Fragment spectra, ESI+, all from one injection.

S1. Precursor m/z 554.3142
504.310 100
250.110 83 C10H20NO4S+
380.274 70
126.020 54 C2H8NO3S+
255.211 50
197.080 48 C10H13O4+
213.162 45 C16H21+
253.195 33 C19H25+
401.303 32 C26H41O3+ (C3H7NO4S lost)
159.118 31 C12H15+
379.297 29 C27H39O+ (C2H9NO6S lost)
199.149 29
393.279 27
173.096 26 C12H13O+
381.280 24
187.147 24 C14H19+
161.131 24 C12H17+
377.271 24 C20H41O4S+ (C9H7NO3 lost)
Call: Best ion formula, uncertain: C29H48NO7S+. A better scan would help confirm this. Observed at 4.5 min.

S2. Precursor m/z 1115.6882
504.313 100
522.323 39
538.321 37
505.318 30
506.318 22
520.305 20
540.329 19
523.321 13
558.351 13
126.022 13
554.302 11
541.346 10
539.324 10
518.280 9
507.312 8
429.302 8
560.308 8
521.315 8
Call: The ion is C58H103N2O14S2+. A better scan would help confirm this. Observed at 4.6 min.

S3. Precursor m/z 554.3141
395.293 100
367.298 73
264.126 63 C11H22NO4S+
520.306 56
213.162 49 C16H21+
126.021 38 C2H8NO3S+
502.294 38
518.291 29 C29H44NO5S+ (2 H2O lost)
393.279 27
253.196 25
377.281 23 C27H37O+ (C2H11NO6S lost)
396.297 20
201.162 19 C15H21+
211.147 17 C16H19+
349.289 17
368.305 17
239.180 17
365.280 15 C26H37O+ (C3H11NO6S lost)
Call: Best ion formula, uncertain: C29H48NO7S+. Observed at 4.6 min.

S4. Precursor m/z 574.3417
520.308 100 C29H46NO5S+ (3 H2O lost)
502.298 75 C29H44NO4S+ (H8O4 lost)
377.281 63 C27H37O+ (C2H15NO7S lost)
395.293 54
264.127 45 C11H22NO4S+
213.161 42
253.194 41 C19H25+
503.296 38
148.002 38
209.133 36 C16H17+
126.021 35 C2H8NO3S+
504.317 34
521.310 33
251.180 25
250.112 24 C10H20NO4S+
367.289 21
211.149 21
378.284 21
Call: Likely formula C29H51NO8S ([M+H]+, ion C29H52NO8S+). Class: Steroids and steroid derivatives. Observed at 4.7 min.

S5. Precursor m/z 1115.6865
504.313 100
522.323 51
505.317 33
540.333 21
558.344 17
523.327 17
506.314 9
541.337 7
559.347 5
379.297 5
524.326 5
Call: The ion is C58H103N2O14S2+. Observed at 4.8 min.

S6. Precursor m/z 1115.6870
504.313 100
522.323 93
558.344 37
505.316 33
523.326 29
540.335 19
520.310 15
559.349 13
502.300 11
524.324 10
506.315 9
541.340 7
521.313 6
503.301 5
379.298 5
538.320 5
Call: The ion is C58H103N2O14S2+. Much of the strong signal is not assigned to this ion. Observed at 4.9 min.

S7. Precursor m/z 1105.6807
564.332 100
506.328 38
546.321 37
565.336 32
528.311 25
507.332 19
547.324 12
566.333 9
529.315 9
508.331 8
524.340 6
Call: Best ion formula, uncertain: C58H102N2NaO12S2+. Much of the strong signal is not assigned to this ion. Observed at 5.1 min.

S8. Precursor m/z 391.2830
183.064 100 C9H11O4+
119.086 95 C9H11+
144.098 83
203.178 69 C15H23+ (C9H16O4 lost)
333.205 67 C20H29O4+ (C4H10 lost)
189.162 59 C14H21+
231.173 59 C16H23O+ (C8H16O3 lost)
105.067 44
133.100 35 C10H13+
129.070 29 C10H9+
107.087 28 C8H11+
143.084 28 C11H11+
147.116 27 C11H15+
121.099 25 C9H13+
147.068 24
117.066 22
133.065 21 C9H9O+
171.120 19
Call: Best ion formula, uncertain: C24H39O4+. Observed at 5.3 min.

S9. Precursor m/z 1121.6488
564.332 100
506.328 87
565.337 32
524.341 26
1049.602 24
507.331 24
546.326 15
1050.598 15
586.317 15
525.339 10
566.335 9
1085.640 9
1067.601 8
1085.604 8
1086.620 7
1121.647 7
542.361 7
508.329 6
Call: Best ion formula, uncertain: C58H102KN2O12S2+. Another ion of the same compound would help confirm this. Much of the strong signal is not assigned to this ion. Observed at 5.4 min.

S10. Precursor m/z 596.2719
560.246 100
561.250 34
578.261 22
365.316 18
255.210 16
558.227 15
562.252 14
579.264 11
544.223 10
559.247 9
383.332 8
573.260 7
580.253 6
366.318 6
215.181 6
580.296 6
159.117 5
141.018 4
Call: Mass differences fit H2O to 578.261, 2 H2O to 560.246. Formula: undetermined. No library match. Observed at 5.4 min.

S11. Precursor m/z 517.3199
463.287 100 C27H43O4S+ (3 H2O lost)
365.319 63 C24H45S+ (C3H4O7 lost)
464.286 53
201.165 42
383.321 38
255.214 33 C16H31S+
159.116 32 C12H15+
147.115 25
515.335 23
107.082 22
366.328 22
231.178 21 C13H27OS+
383.288 20
145.105 19 C8H17S+
187.152 19 C11H23S+
384.335 19
149.132 18 C11H17+
161.128 18
Call: Likely formula C27H48O7S ([M+H]+, ion C27H49O7S+). Class: Steroids and steroid derivatives. Observed at 5.5 min.
Chance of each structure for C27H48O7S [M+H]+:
CC(CCCC(C)C1CCC2C3C(O)CC4CC(O)CCC4(C)C3CC(O)C12C)COS(=O)(=O)O (in silico) 13%
none of these 87%

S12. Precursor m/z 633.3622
633.362 100 precursor
615.351 13 C33H52NaO9+ (H2O lost)
553.349 12 C32H50NaO6+ (CH4O4 lost)
457.329 10
616.348 6
554.344 5
597.340 5
458.335 5
535.339 4
439.319 4
162.999 3 C6H4NaO4+
598.343 3
579.326 2
499.331 2
181.009 2 C6H6NaO5+
559.360 2
553.278 1
557.346 1
Call: Best ion formula, uncertain: C33H54NaO10+. Observed at 5.6 min.

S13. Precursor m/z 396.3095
396.310 100 precursor
144.101 73 C7H14NO2+
337.235 65 C20H33O4+ (C3H9N lost)
215.180 32 C16H23+ (C7H19NO4 lost)
95.084 30 C7H11+
235.208 26
149.131 23 C11H17+
147.116 23 C11H15+
201.165 22
109.099 22
107.082 21
161.130 21
175.149 20
338.243 19
217.198 17
203.176 17
135.116 17 C10H15+
121.101 16 C9H13+
Call: Best ion formula, uncertain: C23H42NO4+. Observed at 5.7 min.

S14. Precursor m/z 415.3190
397.314 100
147.116 71 C11H15+
161.131 68 C12H17+
415.319 67 precursor
289.213 63 C19H29O2+ (C8H14O lost)
215.179 61 C16H23+
145.101 59 C11H13+
199.148 59 C15H19+
133.101 57 C10H13+
159.116 53 C12H15+
173.130 43
255.209 43 C19H27+ (C8H16O3 lost)
227.176 42
119.085 39 C9H11+
109.099 36
107.083 34
105.069 33 C8H9+
189.166 32
Call: The ion is C27H43O3+. Class: Steroids and steroid derivatives. Observed at 5.8 min.
Chance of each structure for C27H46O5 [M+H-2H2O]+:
trihydroxycholestanoic acid, CC(CCCC(C)C1CCC2C3C(O)CC4CC(O)CCC4(C)C3CC(O)C12C)C(=O)O 14%
none of these 86%

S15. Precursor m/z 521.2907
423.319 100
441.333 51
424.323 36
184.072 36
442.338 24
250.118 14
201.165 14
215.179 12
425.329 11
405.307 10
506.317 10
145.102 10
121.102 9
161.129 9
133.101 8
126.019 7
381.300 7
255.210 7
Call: Mass differences fit SO3 to 441.333. Low-mass fragments fit 145.102 C11H13+, 133.101 C10H13+, 121.102 C9H13+. Formula: undetermined. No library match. Observed at 6.0 min.

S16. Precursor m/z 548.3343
148.001 100
530.329 84 C29H49NNaO4S+ (H2O lost)
142.937 37
546.293 22
531.334 18
545.279 17
532.333 13
144.932 10
184.071 10
225.092 8
166.010 7 C5H5NNaO4+
422.331 7 C22H48NO4S+ (C7H3NaO lost)
530.215 6
512.298 6
150.014 5 C5H5NNaO3+
225.117 5
367.217 5
113.098 5
Call: Likely formula C29H51NO5S ([M+Na]+, ion C29H51NNaO5S+). Class: Steroids and steroid derivatives. Observed at 6.2 min.
Chance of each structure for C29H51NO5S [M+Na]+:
CC(CCCC(C)C1CCC2C3CCC4CC(O)CCC4(C)C3CCC12C)C(=O)NCCS(=O)(=O)O (in silico) 12%
CCC1CC2C3CCC(C(C)CC(C)C(=O)NCCS(=O)(=O)O)C3(C)CCC2C2(C)CCC(O)CC12 8%
none of these 80%

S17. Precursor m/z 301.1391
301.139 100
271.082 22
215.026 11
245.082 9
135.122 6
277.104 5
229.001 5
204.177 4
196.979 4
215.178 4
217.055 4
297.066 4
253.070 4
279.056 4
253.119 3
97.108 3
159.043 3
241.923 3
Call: Best ion formula, uncertain: C16H22NaO4+. A better scan would help confirm this. Observed at 6.4 min.

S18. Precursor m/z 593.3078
315.155 100
301.140 56
316.155 21
302.139 12
245.081 11 C14H13O4+
316.127 7
Call: Best ion formula, uncertain: C28H51KNaO9+. Another ion of the same compound would help confirm this. Observed at 6.7 min.

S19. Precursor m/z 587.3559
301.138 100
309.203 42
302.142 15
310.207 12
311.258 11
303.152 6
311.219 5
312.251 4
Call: The ion is C34H51O8+. A better scan would help confirm this. Much of the strong signal is not assigned to this ion. Observed at 6.8 min.

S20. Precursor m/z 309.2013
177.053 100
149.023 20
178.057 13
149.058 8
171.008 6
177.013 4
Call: Best ion formula, uncertain: C16H30NaO4+. A better scan would help confirm this. Much of the strong signal is not assigned to this ion. Observed at 6.9 min.

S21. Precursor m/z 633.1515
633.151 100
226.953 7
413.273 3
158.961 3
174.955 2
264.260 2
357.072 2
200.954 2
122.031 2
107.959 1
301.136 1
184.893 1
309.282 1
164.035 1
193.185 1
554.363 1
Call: Likely siloxane background ion. A better scan would help confirm this. Observed at 8.2 min.

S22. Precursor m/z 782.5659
184.071 100 C5H15NO4P+
146.981 20
599.495 12
577.517 10 C37H69O4+
722.548 10 C42H77NO6P+ (C2H4O2 lost)
723.512 9
185.076 8
599.536 7 C40H71O3+ (C4H10NO5P lost)
598.515 7 C39H68NO3+ (C5H13O5P lost)
200.957 7
724.505 6
184.016 5 C7H7NO3P+
216.924 5
578.529 5
782.574 5 precursor
598.563 4
577.449 4
726.510 4 C40H73NO8P+ (C4H8 lost)
Call: Likely formula C44H80NO8P ([M+H]+, ion C44H81NO8P+). Class: Glycerophospholipids. Observed at 8.4 min.

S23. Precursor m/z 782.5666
184.073 100 C5H15NO4P+
146.981 43
598.555 19 C40H72NO2+ (C4H9O6P lost)
599.501 16 C39H67O4+ (C5H14NO4P lost)
226.948 13
577.518 12 C37H69O4+
216.935 9
599.537 9 C40H71O3+ (C4H10NO5P lost)
724.497 9
185.078 8
723.496 8 C41H72O8P+ (C3H9N lost)
723.457 8
722.535 7
248.886 7
234.888 6
242.930 6
190.917 6
239.235 6 C16H31O+
Call: Probably PC 36:4, C44H80NO8P, as [M+H]+. Observed at 8.5 min.

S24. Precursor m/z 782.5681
184.074 100
146.980 43
599.490 18
226.951 17
600.515 13
598.542 12
782.560 11 precursor
310.919 10
723.572 9
577.504 9
135.002 8
200.955 8
598.491 7
601.508 7
441.304 6
441.258 6 C20H42O8P+
723.529 6 C42H76O7P+ (C2H5NO lost)
264.273 6
Call: Probably PC 36:4, C44H80NO8P, as [M+H]+. Observed at 8.6 min.

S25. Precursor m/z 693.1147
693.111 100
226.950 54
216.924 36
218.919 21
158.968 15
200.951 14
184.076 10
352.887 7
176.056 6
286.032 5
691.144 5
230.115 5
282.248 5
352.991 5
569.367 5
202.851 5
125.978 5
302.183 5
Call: Likely inorganic or metal-containing ion. A better scan would help confirm this. Observed at 8.6 min.

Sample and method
Source given for the study: animalia
Mass spectrometer: maXis
Preparation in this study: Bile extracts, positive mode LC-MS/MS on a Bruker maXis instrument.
Material: bile
Method: positive mode LC-MS/MS, maXis
Study: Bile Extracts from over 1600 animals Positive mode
